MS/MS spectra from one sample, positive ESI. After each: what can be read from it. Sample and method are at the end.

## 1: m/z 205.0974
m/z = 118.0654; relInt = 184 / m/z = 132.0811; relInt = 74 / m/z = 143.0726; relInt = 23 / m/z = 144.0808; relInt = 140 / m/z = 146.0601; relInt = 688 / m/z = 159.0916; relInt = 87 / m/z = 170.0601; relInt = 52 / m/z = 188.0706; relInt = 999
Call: Likely Tryptophan, NC(Cc1c[nH]c2ccccc12)C(=O)O (C11H12N2O2, [M+H]+). Likely class: Indoles and derivatives. It comes off at 315 s.
Assigned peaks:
m/z 188.0706 C11H10NO2+ (NH3 lost)
m/z 170.0601 C11H8NO+ (H2O + NH3 lost)
m/z 159.0916 C10H11N2+ tryptophan immonium
m/z 146.0601 C9H8NO+ (C2H5NO lost)
m/z 144.0808 C10H10N+ (CH3NO2 lost)
m/z 132.0811 C9H10N+ (C2H3NO2 lost)
m/z 118.0654 C8H8N+ (C3H5NO2 lost)
Ranked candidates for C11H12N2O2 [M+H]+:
84% Tryptophan, NC(Cc1c[nH]c2ccccc12)C(=O)O
16% something else

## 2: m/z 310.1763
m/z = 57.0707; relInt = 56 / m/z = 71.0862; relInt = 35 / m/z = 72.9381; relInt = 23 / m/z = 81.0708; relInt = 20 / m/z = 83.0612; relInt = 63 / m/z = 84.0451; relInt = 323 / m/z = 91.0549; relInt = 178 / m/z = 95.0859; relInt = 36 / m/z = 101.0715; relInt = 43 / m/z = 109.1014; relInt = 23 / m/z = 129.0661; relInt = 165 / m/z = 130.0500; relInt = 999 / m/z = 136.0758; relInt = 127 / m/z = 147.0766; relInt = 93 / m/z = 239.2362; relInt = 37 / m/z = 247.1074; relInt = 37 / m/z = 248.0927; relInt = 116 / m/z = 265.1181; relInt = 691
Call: Ion C15H24N3O4+, likely [M+NH4]+ of C15H20N2O4; structure open. Likely class: Carboxylic acids and derivatives. It comes off at 315 s.
Assigned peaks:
m/z 147.0766 C5H11N2O3+ (C10H13NO lost)
m/z 136.0758 C8H10NO+ (C7H14N2O3 lost)
m/z 130.0500 C5H8NO3+ (C10H16N2O lost)
m/z 129.0661 C5H9N2O2+ (C10H15NO2 lost)
m/z 101.0715 C4H9N2O+
m/z 91.0549 C7H7+
m/z 84.0451 C4H6NO+
m/z 83.0612 C4H7N2+
m/z 57.0707 C4H9+
Ranked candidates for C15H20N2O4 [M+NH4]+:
14% Phenyl-butyryl-glutamine, NC(=O)CCC(NC(=O)CCCc1ccccc1)C(=O)O
86% something else

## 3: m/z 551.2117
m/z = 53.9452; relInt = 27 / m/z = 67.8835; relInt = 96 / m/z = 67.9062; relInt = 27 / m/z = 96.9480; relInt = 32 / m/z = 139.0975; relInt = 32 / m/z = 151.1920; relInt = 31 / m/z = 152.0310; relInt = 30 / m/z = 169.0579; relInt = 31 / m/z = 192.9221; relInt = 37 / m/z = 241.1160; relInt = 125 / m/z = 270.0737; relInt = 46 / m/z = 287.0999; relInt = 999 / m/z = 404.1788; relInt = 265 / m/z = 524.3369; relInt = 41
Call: Likely Phenylacetylglutamine, NC(=O)CCC(NC(=O)Cc1ccccc1)C(=O)O (C13H16N2O4, [2M+Na]+). Likely class: Carboxylic acids and derivatives. Another ion of the same compound would help confirm this. It comes off at 315 s.
Assigned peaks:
m/z 287.0999 C10H15N4O6+
m/z 270.0737 C10H12N3O6+

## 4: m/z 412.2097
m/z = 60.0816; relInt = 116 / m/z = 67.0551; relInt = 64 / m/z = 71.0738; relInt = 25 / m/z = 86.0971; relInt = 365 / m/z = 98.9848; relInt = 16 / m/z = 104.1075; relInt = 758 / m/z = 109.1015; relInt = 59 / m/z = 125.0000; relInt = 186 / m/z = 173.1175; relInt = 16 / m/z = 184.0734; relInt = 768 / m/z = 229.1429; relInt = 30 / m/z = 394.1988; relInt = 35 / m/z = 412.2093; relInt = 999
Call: A weak lead: LPC 9:1;O, C17H34NO8P, [M+H]+. It comes off at 316 s.
Assigned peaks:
m/z 412.2093 C17H35NO8P+ precursor
m/z 184.0734 C5H15NO4P+
m/z 125.0000 C2H6O4P+
m/z 109.1015 C8H13+
m/z 104.1075 C5H14NO+
m/z 86.0971 C5H12N+
m/z 67.0551 C5H7+
m/z 60.0816 C3H10N+

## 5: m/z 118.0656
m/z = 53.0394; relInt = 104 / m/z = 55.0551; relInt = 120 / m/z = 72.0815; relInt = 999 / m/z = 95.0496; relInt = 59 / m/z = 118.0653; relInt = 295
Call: Ion formula C8H8N+; adduct and structure open. Much of the strong signal is not assigned to this ion. It comes off at 316 s.

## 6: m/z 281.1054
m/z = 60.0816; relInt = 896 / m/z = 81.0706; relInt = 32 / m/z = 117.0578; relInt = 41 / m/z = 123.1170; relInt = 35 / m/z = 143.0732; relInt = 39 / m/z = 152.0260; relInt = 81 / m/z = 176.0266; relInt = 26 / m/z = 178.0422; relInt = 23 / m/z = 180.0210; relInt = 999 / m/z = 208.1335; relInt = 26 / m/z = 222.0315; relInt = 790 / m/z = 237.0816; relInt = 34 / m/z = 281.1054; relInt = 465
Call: Ion C14H18ClN2O2+, likely [M]+ of C14H18ClN2O2; structure open. It comes off at 318 s.
Assigned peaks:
m/z 281.1054 C14H18ClN2O2+ precursor
m/z 180.0210 C9H7ClNO+ (C5H11NO lost)
m/z 152.0260 C8H7ClN+ (C6H11NO2 lost)
m/z 60.0816 C3H10N+
Ranked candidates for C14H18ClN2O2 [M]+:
7% C[N+](C)(C)C(Cc1c[nH]c2ccc(Cl)cc12)C(=O)O (in silico)
5% C[N+](C)(C)C(Cc1c[nH]c2c(Cl)cccc12)C(=O)O (in silico)
88% something else

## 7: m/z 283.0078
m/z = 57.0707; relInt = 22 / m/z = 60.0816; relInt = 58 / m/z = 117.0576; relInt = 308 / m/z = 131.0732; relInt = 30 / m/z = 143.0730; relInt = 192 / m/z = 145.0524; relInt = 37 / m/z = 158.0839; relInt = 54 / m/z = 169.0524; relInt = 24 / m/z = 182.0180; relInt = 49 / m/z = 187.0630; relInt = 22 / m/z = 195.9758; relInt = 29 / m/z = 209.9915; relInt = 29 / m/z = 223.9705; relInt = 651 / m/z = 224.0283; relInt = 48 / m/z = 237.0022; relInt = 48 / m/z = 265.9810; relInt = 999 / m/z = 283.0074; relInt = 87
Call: Ion formula C11H12BrN2O2+; adduct and structure open. Likely class: Indoles and derivatives. It comes off at 319 s.
Assigned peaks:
m/z 283.0074 C11H12BrN2O2+ precursor
m/z 237.0022 C10H10BrN2+ (CH2O2 lost)
m/z 223.9705 C9H7BrNO+ (C2H5NO lost)
m/z 143.0730 C10H9N+•
m/z 117.0576 C8H7N+•

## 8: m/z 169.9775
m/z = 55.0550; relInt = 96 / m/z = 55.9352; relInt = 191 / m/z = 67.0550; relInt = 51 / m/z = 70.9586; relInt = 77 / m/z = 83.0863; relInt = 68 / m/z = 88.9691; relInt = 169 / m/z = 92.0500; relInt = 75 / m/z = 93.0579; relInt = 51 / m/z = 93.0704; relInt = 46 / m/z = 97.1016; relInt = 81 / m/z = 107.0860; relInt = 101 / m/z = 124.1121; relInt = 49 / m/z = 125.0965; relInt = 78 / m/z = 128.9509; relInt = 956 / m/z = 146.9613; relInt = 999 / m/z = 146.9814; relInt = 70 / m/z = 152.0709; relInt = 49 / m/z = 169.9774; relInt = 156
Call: Reads as iron adduct ion (FeC4H6N2O2+). It comes off at 319 s.

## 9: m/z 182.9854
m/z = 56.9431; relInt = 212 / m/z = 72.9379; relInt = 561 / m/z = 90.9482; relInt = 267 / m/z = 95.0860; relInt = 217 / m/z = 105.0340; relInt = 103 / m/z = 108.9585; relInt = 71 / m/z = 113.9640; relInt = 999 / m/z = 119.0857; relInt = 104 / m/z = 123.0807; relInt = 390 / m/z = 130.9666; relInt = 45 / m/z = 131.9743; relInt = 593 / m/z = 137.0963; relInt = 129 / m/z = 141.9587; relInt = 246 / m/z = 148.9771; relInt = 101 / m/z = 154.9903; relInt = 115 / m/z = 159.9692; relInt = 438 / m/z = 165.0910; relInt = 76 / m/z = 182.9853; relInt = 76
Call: Reads as inorganic or metal-containing ion. This scan alone may not settle the call. It comes off at 319 s.

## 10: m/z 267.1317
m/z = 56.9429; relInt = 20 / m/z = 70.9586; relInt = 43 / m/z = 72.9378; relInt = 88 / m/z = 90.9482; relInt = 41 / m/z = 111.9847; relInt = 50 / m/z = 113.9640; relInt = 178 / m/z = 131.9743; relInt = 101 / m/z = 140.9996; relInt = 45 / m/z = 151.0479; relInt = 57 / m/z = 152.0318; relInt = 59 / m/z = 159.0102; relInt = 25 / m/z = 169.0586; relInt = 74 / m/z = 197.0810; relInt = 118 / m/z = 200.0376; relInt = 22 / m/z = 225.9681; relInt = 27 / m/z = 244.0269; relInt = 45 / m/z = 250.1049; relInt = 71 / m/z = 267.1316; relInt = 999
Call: Ion formula probably C11H20N2NaO4+. It comes off at 320 s.

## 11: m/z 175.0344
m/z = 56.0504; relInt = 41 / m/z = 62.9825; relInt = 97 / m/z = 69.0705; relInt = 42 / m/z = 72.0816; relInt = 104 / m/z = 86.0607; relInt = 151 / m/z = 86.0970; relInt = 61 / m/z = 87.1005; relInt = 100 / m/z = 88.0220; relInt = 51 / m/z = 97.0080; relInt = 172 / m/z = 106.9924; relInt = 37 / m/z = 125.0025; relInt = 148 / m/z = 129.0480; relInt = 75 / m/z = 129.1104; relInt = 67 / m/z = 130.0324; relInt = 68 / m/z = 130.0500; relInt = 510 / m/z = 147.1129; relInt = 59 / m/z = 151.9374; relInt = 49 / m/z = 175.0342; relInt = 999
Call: No confident match or formula. It comes off at 321 s.

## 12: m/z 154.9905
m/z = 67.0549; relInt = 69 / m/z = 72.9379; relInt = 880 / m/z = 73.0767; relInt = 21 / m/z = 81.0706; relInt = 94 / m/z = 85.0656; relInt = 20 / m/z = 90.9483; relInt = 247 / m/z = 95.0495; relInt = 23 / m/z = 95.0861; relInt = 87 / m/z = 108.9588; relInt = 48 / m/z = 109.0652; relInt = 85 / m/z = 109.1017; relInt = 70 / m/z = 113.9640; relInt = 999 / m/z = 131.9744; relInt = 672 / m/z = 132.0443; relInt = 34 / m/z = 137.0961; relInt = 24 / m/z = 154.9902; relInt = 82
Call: Reads as inorganic or metal-containing ion. It comes off at 322 s.

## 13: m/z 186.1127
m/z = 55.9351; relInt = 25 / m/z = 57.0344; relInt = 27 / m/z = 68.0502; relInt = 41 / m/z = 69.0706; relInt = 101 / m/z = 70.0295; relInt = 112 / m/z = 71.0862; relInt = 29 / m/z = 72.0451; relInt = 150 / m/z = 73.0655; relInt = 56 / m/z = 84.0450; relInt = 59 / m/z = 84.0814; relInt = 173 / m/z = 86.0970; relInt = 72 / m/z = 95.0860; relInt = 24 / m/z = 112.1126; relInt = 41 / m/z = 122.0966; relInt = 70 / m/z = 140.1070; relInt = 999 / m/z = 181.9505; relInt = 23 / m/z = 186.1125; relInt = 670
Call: Ion C9H16NO3+, likely [M+H]+ of C9H15NO3; structure open. Likely class: Carboxylic acids and derivatives. It comes off at 324 s.
Assigned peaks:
m/z 186.1125 C9H16NO3+ precursor
m/z 140.1070 C8H14NO+ (CH2O2 lost)
m/z 122.0966 C8H12N+ (CH2O2 + H2O lost)
m/z 112.1126 C7H14N+ (C2H2O3 lost)
m/z 86.0970 C5H12N+ (C4H4O3 lost)
m/z 84.0814 C5H10N+ (C4H6O3 lost)
m/z 84.0450 C4H6NO+ (C5H10O2 lost)
m/z 73.0655 C4H9O+ (C5H7NO2 lost)
m/z 72.0451 C3H6NO+ (C6H10O2 lost)
m/z 70.0295 C3H4NO+ (C6H12O2 lost)
m/z 69.0706 C5H9+ (C4H7NO3 lost)
m/z 68.0502 C4H6N+ (C5H10O3 lost)

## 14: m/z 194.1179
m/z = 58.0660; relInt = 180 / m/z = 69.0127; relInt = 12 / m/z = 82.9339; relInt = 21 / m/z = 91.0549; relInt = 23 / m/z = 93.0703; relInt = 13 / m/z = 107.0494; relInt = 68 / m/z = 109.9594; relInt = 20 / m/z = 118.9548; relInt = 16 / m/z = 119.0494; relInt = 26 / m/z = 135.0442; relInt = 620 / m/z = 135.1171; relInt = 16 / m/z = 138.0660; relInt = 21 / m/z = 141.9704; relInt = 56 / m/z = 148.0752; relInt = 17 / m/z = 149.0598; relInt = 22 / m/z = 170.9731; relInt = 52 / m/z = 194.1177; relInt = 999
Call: Tentatively (4-carboxyphenyl)methyl-trimethylazanium, C[N+](C)(C)Cc1ccc(C(=O)O)cc1 (C11H16NO2, [M]+). It comes off at 324 s.
Assigned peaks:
m/z 194.1177 C11H16NO2+ precursor
m/z 135.0442 C8H7O2+ (C3H9N lost)
m/z 119.0494 C8H7O+ (C3H9NO lost)
m/z 107.0494 C7H7O+ (C4H9NO lost)
m/z 58.0660 C3H8N+ (C8H8O2 lost)
Ranked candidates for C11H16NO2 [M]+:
55% (4-carboxyphenyl)methyl-trimethylazanium, C[N+](C)(C)Cc1ccc(C(=O)O)cc1
6% (3-carboxyphenyl)methyl-trimethylazanium, C[N+](C)(C)Cc1cccc(C(=O)O)c1
39% something else

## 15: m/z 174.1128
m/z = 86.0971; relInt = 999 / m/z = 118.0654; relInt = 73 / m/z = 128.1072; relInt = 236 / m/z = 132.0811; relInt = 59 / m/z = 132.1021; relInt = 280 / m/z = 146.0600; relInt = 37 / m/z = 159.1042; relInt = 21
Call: [M+H]+ of C8H15NO3; a weak lead is N-acetyl-l-leucine, CC(=O)NC(CC(C)C)C(=O)O or something close to it. Likely class: Carboxylic acids and derivatives. It comes off at 324 s.
Assigned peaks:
m/z 132.1021 C6H14NO2+ (C2H2O lost)
m/z 128.1072 C7H14NO+ (CH2O2 lost)
m/z 86.0971 C5H12N+ (C3H4O3 lost)
Ranked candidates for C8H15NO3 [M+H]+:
62% N-acetyl-l-leucine, CC(=O)NC(CC(C)C)C(=O)O
6% N-Acetyl-allo-isoleucine, CCC(C)C(NC(C)=O)C(=O)O
6% N-acetyl-d-norleucine, CCCCC(NC(C)=O)C(=O)O
26% something else

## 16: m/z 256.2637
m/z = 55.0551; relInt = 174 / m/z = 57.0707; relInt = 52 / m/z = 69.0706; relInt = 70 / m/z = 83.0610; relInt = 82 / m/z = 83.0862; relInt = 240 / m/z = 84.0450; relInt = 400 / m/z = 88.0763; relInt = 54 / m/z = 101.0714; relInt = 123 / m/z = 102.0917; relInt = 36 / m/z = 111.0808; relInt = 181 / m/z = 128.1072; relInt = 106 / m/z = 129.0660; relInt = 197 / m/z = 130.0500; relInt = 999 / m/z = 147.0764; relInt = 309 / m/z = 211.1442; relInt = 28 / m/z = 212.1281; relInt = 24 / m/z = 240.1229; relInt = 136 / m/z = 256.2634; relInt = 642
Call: Ion formula C16H34NO+; adduct and structure open. Much of the strong signal is not assigned to this ion. It comes off at 324 s.

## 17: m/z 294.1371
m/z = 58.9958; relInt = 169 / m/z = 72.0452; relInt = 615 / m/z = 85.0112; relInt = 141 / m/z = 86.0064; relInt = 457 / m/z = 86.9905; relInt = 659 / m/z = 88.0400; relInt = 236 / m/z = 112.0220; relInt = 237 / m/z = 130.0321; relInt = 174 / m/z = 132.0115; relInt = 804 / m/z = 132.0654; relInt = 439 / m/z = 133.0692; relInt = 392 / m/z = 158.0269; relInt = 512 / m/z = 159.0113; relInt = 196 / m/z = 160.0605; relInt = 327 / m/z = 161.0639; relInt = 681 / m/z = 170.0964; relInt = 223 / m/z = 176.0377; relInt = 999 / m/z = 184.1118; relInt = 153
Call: Ion formula probably C12H24NO5S+. Another ion of the same compound would help confirm this. It comes off at 325 s.
Assigned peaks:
m/z 176.0377 C6H10NO3S+ (C6H14O2 lost)
m/z 161.0639 C7H13O2S+ (C5H11NO3 lost)
m/z 160.0605 C6H10NO4+ (C6H14OS lost)
m/z 159.0113 C6H7O3S+ (C6H17NO2 lost)
m/z 158.0269 C6H8NO2S+ (C6H16O3 lost)
m/z 133.0692 C6H13OS+ (C6H11NO4 lost)
m/z 132.0654 C5H10NO3+ (C7H14O2S lost)
m/z 132.0115 C4H6NO2S+ (C8H18O3 lost)
m/z 130.0321 C5H8NOS+ (C7H16O4 lost)
m/z 112.0220 C5H6NS+ (C7H18O5 lost)
m/z 88.0400 C3H6NO2+
m/z 86.9905 C3H3OS+
m/z 86.0064 C3H4NS+
m/z 85.0112 C4H5S+
m/z 72.0452 C3H6NO+
m/z 58.9958 C2H3S+

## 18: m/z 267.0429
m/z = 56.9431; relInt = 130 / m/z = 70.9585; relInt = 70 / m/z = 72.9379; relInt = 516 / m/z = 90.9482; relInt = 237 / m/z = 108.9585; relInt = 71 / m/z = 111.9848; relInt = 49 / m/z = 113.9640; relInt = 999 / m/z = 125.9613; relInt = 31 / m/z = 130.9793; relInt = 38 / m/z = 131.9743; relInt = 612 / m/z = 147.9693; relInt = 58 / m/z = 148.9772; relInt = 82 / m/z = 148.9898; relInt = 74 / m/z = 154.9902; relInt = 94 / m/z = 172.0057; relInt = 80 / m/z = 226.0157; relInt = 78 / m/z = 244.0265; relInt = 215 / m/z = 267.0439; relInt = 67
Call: Reads as inorganic or metal-containing ion. It comes off at 329 s.

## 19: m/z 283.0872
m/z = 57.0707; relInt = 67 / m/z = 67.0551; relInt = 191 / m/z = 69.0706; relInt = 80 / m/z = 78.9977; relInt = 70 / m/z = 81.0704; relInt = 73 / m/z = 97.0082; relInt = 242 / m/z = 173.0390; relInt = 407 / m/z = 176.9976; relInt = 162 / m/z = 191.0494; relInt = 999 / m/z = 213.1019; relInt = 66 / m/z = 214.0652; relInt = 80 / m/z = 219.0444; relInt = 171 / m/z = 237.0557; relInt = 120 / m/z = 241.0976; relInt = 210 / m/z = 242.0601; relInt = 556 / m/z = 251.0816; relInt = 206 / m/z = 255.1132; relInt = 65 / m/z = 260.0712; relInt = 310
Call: Fragments with one fitting formula: 81.0704 C6H9+, 69.0706 C5H9+. It comes off at 329 s.

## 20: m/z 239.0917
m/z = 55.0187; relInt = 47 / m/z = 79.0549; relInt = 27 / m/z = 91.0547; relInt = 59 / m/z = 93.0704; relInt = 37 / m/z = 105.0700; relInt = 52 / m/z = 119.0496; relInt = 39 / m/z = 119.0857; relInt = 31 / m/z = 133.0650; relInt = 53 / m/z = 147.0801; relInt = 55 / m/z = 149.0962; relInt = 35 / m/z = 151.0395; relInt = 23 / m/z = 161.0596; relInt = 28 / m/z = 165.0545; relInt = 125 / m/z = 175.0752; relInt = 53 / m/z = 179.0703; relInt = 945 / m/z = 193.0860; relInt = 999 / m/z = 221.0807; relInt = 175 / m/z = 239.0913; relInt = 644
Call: Ion C12H15O5+, likely [M+H]+ of C12H14O5; structure open. It comes off at 330 s.
Assigned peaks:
m/z 239.0913 C12H15O5+ precursor
m/z 193.0860 C11H13O3+ (CH2O2 lost)
m/z 179.0703 C10H11O3+ (C2H4O2 lost)
m/z 175.0752 C11H11O2+ (CH2O2 + H2O lost)
m/z 165.0545 C9H9O3+ (C3H6O2 lost)
m/z 147.0801 C10H11O+ (C2H4O4 lost)
m/z 133.0650 C9H9O+ (C3H6O4 lost)
m/z 105.0700 C8H9+ (C4H6O5 lost)
m/z 91.0547 C7H7+ (C5H8O5 lost)
m/z 55.0187 C3H3O+ (C9H12O4 lost)
Ranked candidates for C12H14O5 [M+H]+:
40% 3-carboxy-4-methyl-5-propylene-2-furanpropanoic acid, CC=Cc1oc(CCC(=O)O)c(C(=O)O)c1C
5% 3,4-dimethyl-5-carboxyethyl-2-furanacrylic acid, Cc1c(C=CC(=O)O)oc(CCC(=O)O)c1C
55% something else

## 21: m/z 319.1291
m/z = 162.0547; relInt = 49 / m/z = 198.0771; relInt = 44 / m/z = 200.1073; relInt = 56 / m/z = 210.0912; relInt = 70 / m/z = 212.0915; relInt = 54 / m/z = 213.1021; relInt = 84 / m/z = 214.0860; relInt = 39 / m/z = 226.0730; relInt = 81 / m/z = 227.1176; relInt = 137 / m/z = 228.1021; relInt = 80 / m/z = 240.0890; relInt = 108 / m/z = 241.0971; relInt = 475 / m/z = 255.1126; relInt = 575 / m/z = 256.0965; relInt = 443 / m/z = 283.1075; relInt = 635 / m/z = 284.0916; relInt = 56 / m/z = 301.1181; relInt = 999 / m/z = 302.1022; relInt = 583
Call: Ion formula C16H19N2O5+; adduct and structure open. It comes off at 330 s.

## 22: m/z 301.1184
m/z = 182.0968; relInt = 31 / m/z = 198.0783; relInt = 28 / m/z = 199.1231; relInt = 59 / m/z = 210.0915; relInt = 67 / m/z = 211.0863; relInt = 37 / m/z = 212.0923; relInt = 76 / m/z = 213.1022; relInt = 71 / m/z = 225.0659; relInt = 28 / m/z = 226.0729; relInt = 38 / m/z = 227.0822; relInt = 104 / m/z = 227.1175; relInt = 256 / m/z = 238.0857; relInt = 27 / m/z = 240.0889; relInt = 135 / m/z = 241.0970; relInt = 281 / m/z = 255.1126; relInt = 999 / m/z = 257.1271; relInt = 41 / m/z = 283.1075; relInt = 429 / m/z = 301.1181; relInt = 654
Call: Ion formula probably C16H17N2O4+. This scan alone may not settle the call. It comes off at 330 s.

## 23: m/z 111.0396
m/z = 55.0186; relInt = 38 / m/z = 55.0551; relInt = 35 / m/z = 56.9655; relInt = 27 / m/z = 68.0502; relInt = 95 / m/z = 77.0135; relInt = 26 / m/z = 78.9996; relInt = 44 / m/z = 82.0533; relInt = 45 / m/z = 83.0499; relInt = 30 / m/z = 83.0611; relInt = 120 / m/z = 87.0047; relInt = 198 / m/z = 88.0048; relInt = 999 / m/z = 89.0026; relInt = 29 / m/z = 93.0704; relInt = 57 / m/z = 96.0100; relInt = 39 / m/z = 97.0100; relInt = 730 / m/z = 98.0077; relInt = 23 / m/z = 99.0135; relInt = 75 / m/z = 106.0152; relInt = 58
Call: Unassigned. It comes off at 331 s.

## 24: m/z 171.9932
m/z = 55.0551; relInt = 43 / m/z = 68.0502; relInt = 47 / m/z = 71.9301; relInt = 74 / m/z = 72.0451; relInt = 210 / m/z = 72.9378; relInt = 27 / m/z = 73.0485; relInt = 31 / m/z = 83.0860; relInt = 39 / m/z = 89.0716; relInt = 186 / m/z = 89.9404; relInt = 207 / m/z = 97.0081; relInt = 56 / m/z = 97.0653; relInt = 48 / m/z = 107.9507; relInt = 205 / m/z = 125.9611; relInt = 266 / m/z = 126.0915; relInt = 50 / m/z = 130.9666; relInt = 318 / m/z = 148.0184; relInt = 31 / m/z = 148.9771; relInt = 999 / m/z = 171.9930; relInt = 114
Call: Reads as iron adduct ion (FeC4H8N2O2+). It comes off at 333 s.

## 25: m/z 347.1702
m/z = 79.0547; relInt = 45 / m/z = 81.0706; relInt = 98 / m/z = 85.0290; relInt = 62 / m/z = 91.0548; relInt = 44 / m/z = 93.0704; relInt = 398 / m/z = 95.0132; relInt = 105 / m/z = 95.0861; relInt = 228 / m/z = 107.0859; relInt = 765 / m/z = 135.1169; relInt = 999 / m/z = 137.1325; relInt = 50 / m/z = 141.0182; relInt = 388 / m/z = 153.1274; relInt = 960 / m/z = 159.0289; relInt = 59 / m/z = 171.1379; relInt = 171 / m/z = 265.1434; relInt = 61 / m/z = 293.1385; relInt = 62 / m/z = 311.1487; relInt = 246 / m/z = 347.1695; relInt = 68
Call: Ion C16H27O8+, likely [M+H]+ of C16H26O8; structure open. It comes off at 333 s.
Assigned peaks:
m/z 347.1695 C16H27O8+ precursor
m/z 171.1379 C10H19O2+ (C6H8O6 lost)
m/z 159.0289 C6H7O5+ (C10H20O3 lost)
m/z 153.1274 C10H17O+ (C6H10O7 lost)
m/z 141.0182 C6H5O4+
m/z 137.1325 C10H17+
m/z 135.1169 C10H15+
m/z 107.0859 C8H11+
m/z 95.0861 C7H11+
m/z 95.0132 C5H3O2+
m/z 93.0704 C7H9+
m/z 91.0548 C7H7+
m/z 85.0290 C4H5O2+
m/z 81.0706 C6H9+
m/z 79.0547 C6H7+

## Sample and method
Organism or sample type: Homo sapiens
Study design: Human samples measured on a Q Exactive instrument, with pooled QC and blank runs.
Method: Q Exactive
Data set: data grenoble-08-06-2020-blabla
Keywords: chu
MassIVE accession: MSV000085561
